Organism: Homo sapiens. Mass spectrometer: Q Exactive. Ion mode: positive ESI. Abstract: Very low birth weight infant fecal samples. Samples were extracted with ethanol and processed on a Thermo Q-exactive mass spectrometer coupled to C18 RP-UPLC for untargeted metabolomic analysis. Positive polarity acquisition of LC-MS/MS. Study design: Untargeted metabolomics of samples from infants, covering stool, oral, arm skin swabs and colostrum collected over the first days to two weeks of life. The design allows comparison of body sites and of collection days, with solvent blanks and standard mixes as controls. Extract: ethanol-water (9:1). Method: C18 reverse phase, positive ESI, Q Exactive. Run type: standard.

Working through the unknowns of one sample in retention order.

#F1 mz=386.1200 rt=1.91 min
#1 210.0890: 100 "C12H13NNaO+"
#2 228.0996: 73 "C12H15NNaO2+"
#3 386.1209: 32 "C18H21NNaO7+ (precursor)"
#4 207.0264: 25 "C8H8NaO5+"
#5 211.0922: 17
#6 368.1106: 16 "C18H19NNaO6+ loss of H2O"
#7 324.1202: 12 "C17H19NNaO4+ loss of CH2O3"
#8 342.1315: 9 "C17H21NNaO5+ loss of CO2"
#9 229.1026: 7
#10 191.0316: 7 "C8H8NaO4+"
#11 137.0209: 7 "C5H6NaO3+"
#12 188.1071: 5 "C12H14NO+"
#13 296.0886: 4 "C15H15NNaO4+ loss of C3H6O3"
Call: Ion C18H21NNaO7+, likely [M+Na]+ of C18H21NO7; structure open.

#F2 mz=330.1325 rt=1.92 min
#1 240.1019: 100 "C15H14NO2+ loss of C3H6O3"
#2 286.1433: 62 "C17H20NO3+ loss of CO2"
#3 241.1053: 17
#4 330.1334: 16 "C18H20NO5+ (precursor)"
#5 287.1465: 12
#6 212.1072: 4 "C14H14NO+"
#7 284.0916: 4 "C16H14NO4+ loss of C2H6O"
#8 312.1216: 3
Call: Ion C18H20NO5+, likely [M+H]+ of C18H19NO5; structure open.

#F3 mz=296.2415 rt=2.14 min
#1 59.0496: 100 "C3H7O+"
#2 232.9283: 76
#3 117.0908: 36 "C6H13O2+"
#4 250.9394: 35
#5 251.1855: 35 "C12H27O5+ loss of C2H7N"
#6 204.9333: 17
#7 214.9179: 14
#8 84.9599: 10
#9 95.0859: 9 "C7H11+"
#10 175.1326: 6
#11 89.0598: 6 "C4H9O2+"
#12 158.9280: 4
#13 121.1011: 4
#14 252.1882: 4
#15 222.9450: 3
#16 99.0803: 3
#17 90.9768: 3
Call: Ion C14H34NO5+, likely [M+NH4]+ of C14H30O5; structure open.
Candidates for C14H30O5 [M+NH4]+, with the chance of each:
- 0.39 CCOCC(C)OCC(C)OCC(C)OCC(C)O
- 0.23 2-[2-[2-(2-ethoxypropoxy)propoxy]propoxy]propan-1-ol, CCOC(C)COC(C)COC(C)COC(C)CO
- 0.38 something else

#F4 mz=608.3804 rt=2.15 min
#1 89.0598: 100 "C4H9O2+"
#2 133.0859: 55 "C6H13O3+"
#3 358.9890: 30
#4 177.1122: 14 "C8H17O4+"
#5 360.9846: 13
#6 87.0442: 11 "C4H7O2+"
#7 156.0116: 8
#8 376.9980: 6
#9 359.9918: 6
#10 131.0705: 6 "C6H11O3+"
#11 134.0891: 3
Call: Likely HO-PEG13-OH, OCCOCCOCCOCCOCCOCCOCCOCCOCCOCCOCCOCCOCCO or a close isomer (C26H54O14, [M+NH4]+). Likely class: Organooxygen compounds.
Candidates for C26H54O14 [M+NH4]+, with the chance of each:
- 0.49 HO-PEG13-OH, OCCOCCOCCOCCOCCOCCOCCOCCOCCOCCOCCOCCOCCO
- 0.51 something else

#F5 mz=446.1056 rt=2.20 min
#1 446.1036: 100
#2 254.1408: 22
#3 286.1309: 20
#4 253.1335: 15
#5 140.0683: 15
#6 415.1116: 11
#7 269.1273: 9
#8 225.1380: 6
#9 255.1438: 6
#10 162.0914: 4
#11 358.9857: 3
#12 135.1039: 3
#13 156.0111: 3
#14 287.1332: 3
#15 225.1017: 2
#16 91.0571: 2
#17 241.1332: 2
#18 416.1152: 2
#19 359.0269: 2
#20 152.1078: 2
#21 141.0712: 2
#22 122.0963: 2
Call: Small ions: 152.1078 C9H14NO+, 122.0963 C8H12N+.

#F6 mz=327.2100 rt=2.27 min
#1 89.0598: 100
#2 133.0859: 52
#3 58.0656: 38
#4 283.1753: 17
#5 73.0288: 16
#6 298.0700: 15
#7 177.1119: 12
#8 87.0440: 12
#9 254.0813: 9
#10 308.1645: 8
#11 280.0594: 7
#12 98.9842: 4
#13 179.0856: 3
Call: Small ions: 89.0598 C4H9O2+, 87.0440 C4H7O2+, 73.0288 C3H5O2+, 58.0656 C3H8N+. Often a marker: 89.0598 (polyethylene glycol unit); isomers are possible.

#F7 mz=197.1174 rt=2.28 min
#1 113.9636: 100
#2 73.0287: 63 "C3H5O2+"
#3 197.1162: 42 "C11H17O3+ (precursor)"
#4 179.1070: 40 "C11H15O2+ loss of H2O"
#5 131.9743: 33
#6 93.0698: 32 "C7H9+"
#7 135.1165: 29 "C10H15+ loss of CH2O3"
#8 174.9849: 22
#9 89.0598: 21
#10 133.1013: 19 "C10H13+ loss of CH2O2 + H2O"
#11 126.9555: 18
#12 107.0855: 15 "C8H11+ loss of C3H6O3"
#13 161.0962: 13 "C11H13O+ loss of 2 H2O"
#14 72.9374: 13
#15 172.9778: 13
#16 90.0630: 11
#17 144.9662: 7
#18 137.0599: 7 "C8H9O2+ loss of C3H8O"
#19 123.0805: 7 "C8H11O+ loss of C3H6O2"
#20 137.0962: 6 "C9H13O+ loss of C2H4O2"
#21 109.1010: 6 "C8H13+ loss of C3H4O3"
#22 115.9645: 5
Call: The ion is C11H17O3+.

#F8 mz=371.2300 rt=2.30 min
#1 89.0598: 100 "C4H9O2+"
#2 133.0859: 51 "C6H13O3+"
#3 73.0287: 24 "C3H5O2+"
#4 91.0573: 15
#5 327.2014: 14 "C14H31O8+ loss of C2H4O"
#6 58.0656: 13
#7 87.0440: 7 "C4H7O2+"
#8 177.1124: 7 "C8H17O4+"
#9 103.0389: 6 "C4H7O3+"
#10 73.0471: 4
#11 147.0633: 4
#12 131.0698: 3
#13 167.1450: 3
Call: [M+H]+ of C16H34O9; best candidate, uncertain: Octaethylene glycol, OCCOCCOCCOCCOCCOCCOCCOCCO.
Candidates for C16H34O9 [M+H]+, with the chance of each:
- 0.64 Octaethylene glycol, OCCOCCOCCOCCOCCOCCOCCOCCO
- 0.36 something else

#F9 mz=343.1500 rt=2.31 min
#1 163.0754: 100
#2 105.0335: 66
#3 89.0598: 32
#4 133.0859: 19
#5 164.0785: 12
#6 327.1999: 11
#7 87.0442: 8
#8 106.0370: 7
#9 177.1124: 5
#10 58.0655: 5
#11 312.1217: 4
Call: Small ions: 89.0598 C4H9O2+, 87.0442 C4H7O2+. Often a marker: 89.0598 (polyethylene glycol unit); isomers are possible. Tentative formulas, best first: C15H23N2O7+ (83% of fragment height).

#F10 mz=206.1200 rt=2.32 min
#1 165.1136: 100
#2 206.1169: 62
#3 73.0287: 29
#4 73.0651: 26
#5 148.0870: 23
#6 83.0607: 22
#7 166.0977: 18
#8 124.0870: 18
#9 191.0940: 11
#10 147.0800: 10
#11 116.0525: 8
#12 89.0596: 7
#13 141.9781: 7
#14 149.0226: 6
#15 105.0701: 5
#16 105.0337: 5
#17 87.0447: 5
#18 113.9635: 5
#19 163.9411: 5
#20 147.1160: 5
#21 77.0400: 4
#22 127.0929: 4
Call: Small ions: 89.0596 C4H9O2+, 73.0651 C4H9O+, 73.0287 C3H5O2+.

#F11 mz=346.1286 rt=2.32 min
#1 300.0860: 100 "C16H14NO5+ loss of C2H6O"
#2 318.0968: 27 "C16H16NO6+ loss of C2H4"
#3 214.0862: 22 "C13H12NO2+"
#4 301.0893: 19
#5 228.1021: 18 "C14H14NO2+"
#6 256.0961: 10 "C15H14NO3+ loss of C3H6O3"
#7 188.1071: 5 "C12H14NO+"
#8 319.0995: 5
#9 238.0864: 5 "C15H12NO2+"
#10 80.9481: 4
#11 200.1070: 3
#12 229.1054: 3
Call: Ion C18H20NO6+, likely [M+H]+ of C18H19NO6; structure open. This scan alone may not settle the call.

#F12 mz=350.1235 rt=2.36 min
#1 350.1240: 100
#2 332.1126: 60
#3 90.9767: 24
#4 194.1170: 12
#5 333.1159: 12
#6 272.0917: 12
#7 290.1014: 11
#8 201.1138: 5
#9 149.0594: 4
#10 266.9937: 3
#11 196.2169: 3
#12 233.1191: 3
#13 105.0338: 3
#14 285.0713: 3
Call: Precursor loses H2O to 332.1126, C2H4O2 to 290.1014.

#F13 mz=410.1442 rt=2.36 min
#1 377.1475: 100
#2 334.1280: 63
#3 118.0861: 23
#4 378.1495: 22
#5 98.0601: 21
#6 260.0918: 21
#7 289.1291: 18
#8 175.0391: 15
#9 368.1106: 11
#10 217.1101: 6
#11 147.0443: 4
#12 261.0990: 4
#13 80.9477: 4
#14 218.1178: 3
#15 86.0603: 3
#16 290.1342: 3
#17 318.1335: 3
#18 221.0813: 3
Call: Small ions: 118.0861 C5H12NO2+. Tentative formulas, best first: C19H24NO9+ (88% of fragment height).

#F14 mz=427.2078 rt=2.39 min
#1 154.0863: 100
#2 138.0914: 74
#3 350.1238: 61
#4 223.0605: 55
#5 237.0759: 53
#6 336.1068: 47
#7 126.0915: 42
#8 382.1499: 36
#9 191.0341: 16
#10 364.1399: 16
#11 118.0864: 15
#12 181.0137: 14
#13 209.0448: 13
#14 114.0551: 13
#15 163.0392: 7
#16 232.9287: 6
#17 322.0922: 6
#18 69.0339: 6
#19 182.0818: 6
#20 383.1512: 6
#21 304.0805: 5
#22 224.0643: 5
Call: Precursor loses C2H7N to 382.1499. Small ions: 118.0864 C5H12NO2+, 114.0551 C5H8NO2+, 69.0339 C4H5O+. Tentative formulas, best first: C20H31N2O8+ (85% of fragment height).

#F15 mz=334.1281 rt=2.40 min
#1 149.0597: 100 "C9H9O2+"
#2 150.0630: 82
#3 98.0601: 75 "C5H8NO+"
#4 175.0388: 56 "C10H7O3+"
#5 334.1270: 40 "C17H20NO6+ (precursor)"
#6 288.0860: 33 "C15H14NO5+ loss of C2H6O"
#7 260.0910: 29 "C14H14NO4+ loss of C3H6O2"
#8 86.0602: 21 "C4H8NO+"
#9 147.0441: 20 "C9H7O2+"
#10 306.0968: 19 "C15H16NO6+ loss of C2H4"
#11 105.0338: 10 "C7H5O+"
#12 221.0811: 9 "C12H13O4+"
#13 316.1536: 9
#14 151.0663: 7
#15 90.9765: 6
#16 124.0759: 5 "C7H10NO+"
#17 227.7838: 5
#18 306.1313: 5
#19 146.1409: 5
#20 138.0803: 5
#21 171.0348: 4
#22 83.8829: 4
Call: Ion C17H20NO6+, likely [M+H]+ of C17H19NO6; structure open.

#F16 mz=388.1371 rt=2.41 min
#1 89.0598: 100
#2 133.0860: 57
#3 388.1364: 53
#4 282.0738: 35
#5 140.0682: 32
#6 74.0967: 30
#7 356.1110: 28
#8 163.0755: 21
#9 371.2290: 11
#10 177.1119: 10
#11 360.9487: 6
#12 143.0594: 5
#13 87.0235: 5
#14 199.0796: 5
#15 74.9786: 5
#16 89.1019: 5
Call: Precursor loses CH4O to 356.1110. Small ions: 89.0598 C4H9O2+, 74.0967 C4H12N+. Often a marker: 89.0598 (polyethylene glycol unit); isomers are possible. Tentative formulas, best first: C18H23NNaO7+ (78% of fragment height).

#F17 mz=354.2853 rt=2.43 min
#1 59.0496: 100 "C3H7O+"
#2 117.0910: 37 "C6H13O2+"
#3 89.0598: 28 "C4H9O2+"
#4 309.2279: 20 "C15H33O6+ loss of C2H7N"
#5 73.0287: 17 "C3H5O2+"
#6 133.0860: 12 "C6H13O3+"
#7 175.1328: 12 "C9H19O3+"
#8 87.0443: 4 "C4H7O2+"
#9 310.2271: 3
#10 57.0338: 3
Call: Ion C17H40NO6+, likely [M+NH4]+ of C17H36O6; structure open. Likely class: Organooxygen compounds. This scan alone may not settle the call.
Candidates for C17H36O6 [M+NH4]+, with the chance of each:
- 0.41 CCOCC(C)OCC(C)OCC(C)OCC(C)OCC(C)O
- 0.27 CCOC(C)COC(C)COC(C)COC(C)COC(C)CO
- 0.32 something else

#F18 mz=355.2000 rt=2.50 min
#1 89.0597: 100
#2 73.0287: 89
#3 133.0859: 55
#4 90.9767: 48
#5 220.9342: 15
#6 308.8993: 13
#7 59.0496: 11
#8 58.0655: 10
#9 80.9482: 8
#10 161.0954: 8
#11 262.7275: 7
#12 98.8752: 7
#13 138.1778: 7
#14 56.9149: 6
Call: Small ions: 89.0597 C4H9O2+, 73.0287 C3H5O2+, 59.0496 C3H7O+, 58.0655 C3H8N+. Often a marker: 89.0597 (polyethylene glycol unit); isomers are possible.

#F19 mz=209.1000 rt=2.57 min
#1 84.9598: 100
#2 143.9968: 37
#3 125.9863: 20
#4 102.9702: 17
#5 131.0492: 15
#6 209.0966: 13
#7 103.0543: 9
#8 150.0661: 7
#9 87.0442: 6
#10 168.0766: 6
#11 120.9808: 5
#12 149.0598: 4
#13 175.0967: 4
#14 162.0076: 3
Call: Small ions: 103.0543 C8H7+.

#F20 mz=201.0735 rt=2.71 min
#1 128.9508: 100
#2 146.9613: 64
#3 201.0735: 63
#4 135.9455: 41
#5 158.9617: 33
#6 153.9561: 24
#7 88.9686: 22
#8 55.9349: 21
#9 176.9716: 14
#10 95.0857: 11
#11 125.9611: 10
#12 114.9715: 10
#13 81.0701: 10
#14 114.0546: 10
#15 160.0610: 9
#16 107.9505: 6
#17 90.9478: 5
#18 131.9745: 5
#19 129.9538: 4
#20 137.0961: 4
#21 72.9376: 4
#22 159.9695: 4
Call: Reads as inorganic or metal-containing ion.

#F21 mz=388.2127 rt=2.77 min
#1 89.0597: 100
#2 133.0858: 66
#3 74.0967: 43 "C4H12N+"
#4 371.2298: 26
#5 163.0755: 25 "C10H11O2+"
#6 177.1125: 12
#7 143.8176: 7
#8 66.9205: 5
Call: Best ion formula, uncertain: C22H30NO5+.

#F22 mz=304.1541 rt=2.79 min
#1 258.1124: 100 "C15H16NO3+ loss of C2H6O"
#2 304.1538: 68 "C17H22NO4+ (precursor)"
#3 230.0813: 34 "C13H12NO3+ loss of C4H10O"
#4 276.1227: 30 "C15H18NO4+ loss of C2H4"
#5 259.1154: 20
#6 216.1017: 14 "C13H14NO2+ loss of C4H8O2"
#7 244.0968: 10 "C14H14NO3+ loss of C3H8O"
#8 90.9765: 9
#9 89.0235: 7 "C3H5O3+"
#10 277.1258: 5
#11 231.0854: 5
#12 215.0943: 5
#13 213.1151: 4
Call: Ion C17H22NO4+, likely [M+H]+ of C17H21NO4; structure open.
